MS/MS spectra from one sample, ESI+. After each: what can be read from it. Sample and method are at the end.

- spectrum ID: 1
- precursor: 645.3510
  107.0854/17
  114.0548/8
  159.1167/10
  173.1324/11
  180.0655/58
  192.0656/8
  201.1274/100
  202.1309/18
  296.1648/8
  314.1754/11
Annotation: By mass alone: 173.1324 C13H17+, 159.1167 C12H15+, 114.0548 C5H8NO2+, 107.0854 C8H11+. RT = 20.7 min

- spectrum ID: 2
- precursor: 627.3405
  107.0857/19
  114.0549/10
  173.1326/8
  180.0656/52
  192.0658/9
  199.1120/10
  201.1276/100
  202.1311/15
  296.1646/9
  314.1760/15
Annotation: Candidate ion formulas, none certain: C30H51N4O8S+ (score 0.13, explains 100%). By mass alone: 173.1326 C13H17+, 114.0549 C5H8NO2+, 107.0857 C8H11+. RT = 20.7 min

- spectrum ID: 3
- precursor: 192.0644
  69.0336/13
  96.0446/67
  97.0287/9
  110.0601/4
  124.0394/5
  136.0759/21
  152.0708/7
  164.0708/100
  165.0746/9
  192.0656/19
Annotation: Precursor loses CO to 164.0708. By mass alone: 152.0708 C8H10NO2+, 136.0759 C8H10NO+, 124.0394 C6H6NO2+, 97.0287 C5H5O2+, 96.0446 C5H6NO+, 69.0336 C4H5O+. Often a marker: 136.0759 (tyrosine immonium); isomers are possible. RT = 20.7 min

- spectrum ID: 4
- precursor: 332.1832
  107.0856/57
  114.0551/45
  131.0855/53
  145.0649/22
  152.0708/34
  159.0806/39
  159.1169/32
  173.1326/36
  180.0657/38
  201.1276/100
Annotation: By mass alone: 173.1326 C13H17+, 159.1169 C12H15+, 152.0708 C8H10NO2+, 131.0855 C10H11+, 114.0551 C5H8NO2+, 107.0856 C8H11+. RT = 20.8 min

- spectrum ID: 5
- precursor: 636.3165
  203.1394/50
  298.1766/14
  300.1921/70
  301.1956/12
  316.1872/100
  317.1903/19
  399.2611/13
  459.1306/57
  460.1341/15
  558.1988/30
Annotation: Unknown. RT = 20.8 min

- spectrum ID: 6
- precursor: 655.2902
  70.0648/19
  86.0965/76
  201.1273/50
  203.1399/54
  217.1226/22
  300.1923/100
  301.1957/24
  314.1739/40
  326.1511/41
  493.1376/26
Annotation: By mass alone: 86.0965 C5H12N+, 70.0648 C4H8N+. Often a marker: 86.0965 (leucine or isoleucine immonium), 70.0648 (proline immonium); isomers are possible. RT = 20.8 min

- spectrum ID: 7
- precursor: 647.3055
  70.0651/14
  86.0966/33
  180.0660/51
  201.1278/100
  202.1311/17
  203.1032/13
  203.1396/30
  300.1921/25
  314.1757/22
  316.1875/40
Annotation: By mass alone: 86.0966 C5H12N+, 70.0651 C4H8N+. Often a marker: 86.0966 (leucine or isoleucine immonium); isomers are possible. RT = 20.9 min

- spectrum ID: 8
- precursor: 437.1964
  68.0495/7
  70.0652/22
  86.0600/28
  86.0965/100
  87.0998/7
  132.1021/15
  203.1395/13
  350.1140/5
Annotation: By mass alone: 132.1021 C6H14NO2+, 86.0965 C5H12N+, 86.0600 C4H8NO+, 70.0652 C4H8N+, 68.0495 C4H6N+. Often a marker: 86.0965 (leucine or isoleucine immonium), 70.0652 (proline immonium); isomers are possible. RT = 21.0 min

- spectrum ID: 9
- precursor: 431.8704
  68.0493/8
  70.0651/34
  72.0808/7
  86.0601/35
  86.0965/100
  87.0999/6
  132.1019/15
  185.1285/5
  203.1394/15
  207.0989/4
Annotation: By mass alone: 132.1019 C6H14NO2+, 86.0965 C5H12N+, 86.0601 C4H8NO+, 72.0808 C4H10N+, 70.0651 C4H8N+, 68.0493 C4H6N+. Often a marker: 86.0965 (leucine or isoleucine immonium), 70.0651 (proline immonium); isomers are possible. RT = 21.1 min

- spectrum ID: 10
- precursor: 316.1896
  107.0493/36 C7H7O+
  107.0857/67 C8H11+
  131.0856/70 C10H11+
  145.0650/36 C10H9O+
  152.0709/73 C8H10NO2+
  159.0806/42 C11H11O+
  159.1170/54 C12H15+
  173.1327/35 C13H17+
  180.0659/59 C9H10NO3+
  201.1277/100 C14H17O+
Annotation: Likely formula C19H25NO3 ([M+H]+, ion C19H26NO3+). RT = 21.1 min.
Structure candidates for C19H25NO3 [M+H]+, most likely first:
- Aculene A, CCC1=CC(=O)C2(C)C1=CC=C(C)CC2OC(=O)C1CCCN1 (0.15)
- none of these (0.85)

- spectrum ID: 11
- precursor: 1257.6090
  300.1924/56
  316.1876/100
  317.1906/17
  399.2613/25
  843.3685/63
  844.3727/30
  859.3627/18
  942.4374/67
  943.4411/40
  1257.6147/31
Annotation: Likely formula C61H84N12O17 ([M+H]+, ion C61H85N12O17+). RT = 21.3 min

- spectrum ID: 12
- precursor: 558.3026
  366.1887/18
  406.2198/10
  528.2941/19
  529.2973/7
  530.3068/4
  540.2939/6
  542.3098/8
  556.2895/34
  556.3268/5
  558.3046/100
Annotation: Ion formula probably C29H45NNaO8+. RT = 21.3 min

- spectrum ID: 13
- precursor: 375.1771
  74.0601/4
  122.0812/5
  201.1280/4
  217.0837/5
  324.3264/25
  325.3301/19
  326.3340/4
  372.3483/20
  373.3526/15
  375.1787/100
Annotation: By mass alone: 122.0812 C4H12NO3+, 74.0601 C3H8NO+. RT = 21.3 min

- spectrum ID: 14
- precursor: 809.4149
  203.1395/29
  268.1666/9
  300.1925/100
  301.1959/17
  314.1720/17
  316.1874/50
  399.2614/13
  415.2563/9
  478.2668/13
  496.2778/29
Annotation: Not annotated. RT = 21.3 min

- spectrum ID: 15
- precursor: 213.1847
  69.0699/49 C5H9+
  81.0700/47 C6H9+
  83.0858/94 C6H11+
  93.0700/39 C7H9+
  95.0857/31 C7H11+
  97.0649/32 C6H9O+
  97.1014/39 C7H13+
  107.0858/52 C8H11+
  193.0762/42
  211.0871/100
Annotation: Likely formula C13H24O2 ([M+H]+, ion C13H25O2+). RT = 21.3 min

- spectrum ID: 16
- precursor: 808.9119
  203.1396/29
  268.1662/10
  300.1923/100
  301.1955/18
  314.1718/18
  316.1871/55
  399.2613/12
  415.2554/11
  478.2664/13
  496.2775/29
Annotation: No annotation. RT = 21.3 min

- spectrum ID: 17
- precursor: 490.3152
  84.0445/51 C4H6NO+
  95.0854/39 C7H11+
  97.0650/98 C6H9O+
  102.0553/70 C4H8NO2+
  121.0650/52 C8H9O+
  133.1015/100 C10H13+
  159.1173/49 C12H15+
  213.1641/72 C16H21+
  255.1747/41 C18H23O+
  259.1694/50 C17H23O2+
Annotation: Ion formula probably C28H44NO6+. RT = 21.4 min

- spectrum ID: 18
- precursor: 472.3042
  59.0493/100 C3H7O+
  89.0597/88
  103.0758/82 C5H11O2+
  114.0544/21
  115.0753/21 C6H11O2+
  117.0911/32 C6H13O2+
  133.0863/24
  201.1279/29 C14H17O+
  206.0430/27
  213.1648/26 C16H21+
Annotation: Ion formula probably C28H42NO5+. A better scan would help confirm this. RT = 21.4 min

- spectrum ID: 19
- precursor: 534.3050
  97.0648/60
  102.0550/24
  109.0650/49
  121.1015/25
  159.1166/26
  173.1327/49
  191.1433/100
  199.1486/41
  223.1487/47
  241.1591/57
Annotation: Candidate ion formulas, none certain: C29H44NO8+ (score 0.85, explains 100%). Under C29H44NO8+: peaks explained: 241.1591 C17H21O+, 223.1487 C17H19+, 199.1486 C15H19+, 191.1433 C13H19O+, 173.1327 C13H17+, 159.1166 C12H15+, 121.1015 C9H13+, 109.0650 C7H9O+, 97.0648 C6H9O+. RT = 21.5 min

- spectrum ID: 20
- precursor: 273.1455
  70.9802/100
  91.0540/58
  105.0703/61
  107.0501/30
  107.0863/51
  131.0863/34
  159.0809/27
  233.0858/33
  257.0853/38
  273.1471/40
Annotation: Ion formula probably C15H22NaO3+. RT = 21.6 min

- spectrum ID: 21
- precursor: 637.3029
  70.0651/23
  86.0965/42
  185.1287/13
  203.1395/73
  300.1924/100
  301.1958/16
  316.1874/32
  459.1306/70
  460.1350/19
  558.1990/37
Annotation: By mass alone: 86.0965 C5H12N+, 70.0651 C4H8N+. Often a marker: 86.0965 (leucine or isoleucine immonium), 70.0651 (proline immonium); isomers are possible. RT = 21.7 min

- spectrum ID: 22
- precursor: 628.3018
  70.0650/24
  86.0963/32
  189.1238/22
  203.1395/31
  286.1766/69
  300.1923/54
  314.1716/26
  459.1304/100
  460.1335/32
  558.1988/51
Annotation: By mass alone: 86.0963 C5H12N+, 70.0650 C4H8N+. Often a marker: 86.0963 (leucine or isoleucine immonium), 70.0650 (proline immonium); isomers are possible. RT = 21.7 min

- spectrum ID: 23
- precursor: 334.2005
  93.0699/7 C7H9+
  107.0853/13 C8H11+
  109.1014/8 C8H13+
  114.0550/100 C5H8NO2+
  119.0861/6 C9H11+
  121.1017/8 C9H13+
  161.1327/9 C12H17+
  201.1282/7 C14H17O+
  203.1434/14 C14H19O+
  221.1539/6 C14H21O2+
Annotation: Likely formula C19H27NO4 ([M+H]+, ion C19H28NO4+). RT = 21.7 min

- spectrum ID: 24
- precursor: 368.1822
  152.0714/28 C8H10NO2+
  162.0163/100 C6H5NNaO3+
  173.1327/37 C13H17+
  180.0662/58 C9H10NO3+
  194.0134/26
  215.1428/57 C15H19O+
  253.0916/29
  271.1005/39
  350.1737/37 C20H25NNaO3+ loss of H2O
  366.1382/73
Annotation: Likely formula C20H27NO4 ([M+Na]+, ion C20H27NNaO4+). RT = 21.8 min

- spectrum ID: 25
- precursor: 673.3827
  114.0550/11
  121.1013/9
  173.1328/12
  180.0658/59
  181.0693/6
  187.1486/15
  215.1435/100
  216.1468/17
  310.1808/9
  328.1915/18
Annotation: By mass alone: 173.1328 C13H17+, 121.1013 C9H13+, 114.0550 C5H8NO2+. RT = 21.9 min

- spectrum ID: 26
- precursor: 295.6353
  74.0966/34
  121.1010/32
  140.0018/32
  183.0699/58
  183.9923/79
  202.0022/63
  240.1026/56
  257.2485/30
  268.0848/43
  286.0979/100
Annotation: By mass alone: 74.0966 C4H12N+. RT = 22.0 min

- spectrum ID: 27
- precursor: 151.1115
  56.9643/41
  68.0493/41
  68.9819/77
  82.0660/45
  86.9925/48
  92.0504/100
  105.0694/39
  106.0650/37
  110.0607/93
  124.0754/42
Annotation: Precursor loses C2H6O to 105.0694. By mass alone: 106.0650 C7H8N+, 105.0694 C8H9+, 82.0660 C5H8N+. RT = 22.0 min

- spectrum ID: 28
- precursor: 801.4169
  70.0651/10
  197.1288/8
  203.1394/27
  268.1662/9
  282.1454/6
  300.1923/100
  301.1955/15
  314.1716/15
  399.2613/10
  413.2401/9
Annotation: By mass alone: 70.0651 C4H8N+. RT = 22.1 min

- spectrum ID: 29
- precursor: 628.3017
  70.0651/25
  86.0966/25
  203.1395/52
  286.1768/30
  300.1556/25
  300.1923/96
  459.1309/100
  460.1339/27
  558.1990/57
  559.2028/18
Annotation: By mass alone: 86.0966 C5H12N+, 70.0651 C4H8N+. Often a marker: 86.0966 (leucine or isoleucine immonium), 70.0651 (proline immonium); isomers are possible. RT = 22.1 min

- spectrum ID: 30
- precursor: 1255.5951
  300.1922/51 C14H26N3O4+
  399.2612/48
  459.1306/51
  558.1995/37
  843.3682/77
  844.3706/37
  857.3485/58
  857.3831/100
  858.3861/54
  1255.6002/51 C61H83N12O17+ (precursor)
Annotation: Ion formula probably C61H83N12O17+. RT = 22.1 min

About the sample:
Organism: Streptomyces
Mass spectrometer: maXis
Preparation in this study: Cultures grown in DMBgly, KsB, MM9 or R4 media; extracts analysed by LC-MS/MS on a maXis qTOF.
Medium: R4
Strain: DH12
Study: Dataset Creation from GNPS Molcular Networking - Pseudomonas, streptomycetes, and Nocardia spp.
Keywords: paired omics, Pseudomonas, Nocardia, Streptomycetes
